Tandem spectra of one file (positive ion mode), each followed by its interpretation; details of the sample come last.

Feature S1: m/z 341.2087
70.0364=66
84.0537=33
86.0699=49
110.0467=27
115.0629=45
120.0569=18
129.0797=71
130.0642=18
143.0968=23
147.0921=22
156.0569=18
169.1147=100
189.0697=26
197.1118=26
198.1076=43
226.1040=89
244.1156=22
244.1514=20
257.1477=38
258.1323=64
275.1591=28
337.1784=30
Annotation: Small ions: 147.0921 C9H11N2+. Formula: undetermined. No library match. Eluted at 2.3 min.

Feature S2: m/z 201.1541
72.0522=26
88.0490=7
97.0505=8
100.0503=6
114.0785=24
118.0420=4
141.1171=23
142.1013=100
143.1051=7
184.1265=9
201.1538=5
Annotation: Formula: undetermined. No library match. Eluted at 0.5 min.

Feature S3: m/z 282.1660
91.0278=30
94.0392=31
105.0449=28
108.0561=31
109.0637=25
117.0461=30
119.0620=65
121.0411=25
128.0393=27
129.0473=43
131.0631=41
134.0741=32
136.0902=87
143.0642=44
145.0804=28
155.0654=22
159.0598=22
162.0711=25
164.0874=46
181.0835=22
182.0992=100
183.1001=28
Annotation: Formula: undetermined. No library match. Eluted at 4.5 min.

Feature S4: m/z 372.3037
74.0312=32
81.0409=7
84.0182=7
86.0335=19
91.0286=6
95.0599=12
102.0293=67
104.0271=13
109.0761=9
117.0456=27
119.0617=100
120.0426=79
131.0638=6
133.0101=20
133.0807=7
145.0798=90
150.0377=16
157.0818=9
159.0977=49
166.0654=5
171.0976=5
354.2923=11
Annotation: Losses from the precursor: H2O to 354.2923. Small ions: 109.0761 C6H9N2+, 95.0599 C5H7N2+, 91.0286 C5H3N2+. Formula: undetermined. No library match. Eluted at 5.7 min.

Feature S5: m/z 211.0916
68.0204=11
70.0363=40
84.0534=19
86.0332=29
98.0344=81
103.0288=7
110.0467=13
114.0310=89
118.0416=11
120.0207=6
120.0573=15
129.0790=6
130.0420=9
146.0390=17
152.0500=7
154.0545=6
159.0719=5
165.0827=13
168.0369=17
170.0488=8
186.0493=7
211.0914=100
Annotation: Small ions: 98.0344 C3H4N3O+. Formula: undetermined. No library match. Eluted at 0.5 min.

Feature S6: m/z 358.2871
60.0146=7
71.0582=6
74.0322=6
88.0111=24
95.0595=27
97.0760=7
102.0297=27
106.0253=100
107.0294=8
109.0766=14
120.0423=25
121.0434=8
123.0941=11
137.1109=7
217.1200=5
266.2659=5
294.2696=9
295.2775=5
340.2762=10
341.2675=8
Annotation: Losses from the precursor: H2O to 340.2762. Small ions: 97.0760 C5H9N2+. Formula: undetermined. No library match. Eluted at 5.6 min.

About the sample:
Species named by the depositors: Skin microbe isolates
Instrument: impact HD
Study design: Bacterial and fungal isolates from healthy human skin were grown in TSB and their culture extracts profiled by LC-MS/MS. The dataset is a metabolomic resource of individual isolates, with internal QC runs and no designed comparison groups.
Run details: setting: human skin isolate; extract: SPE HLB, 100% MeOH elution; medium: TSB; material: culture extract of skin isolate
Data set: Human Skin Microbiome Isolates
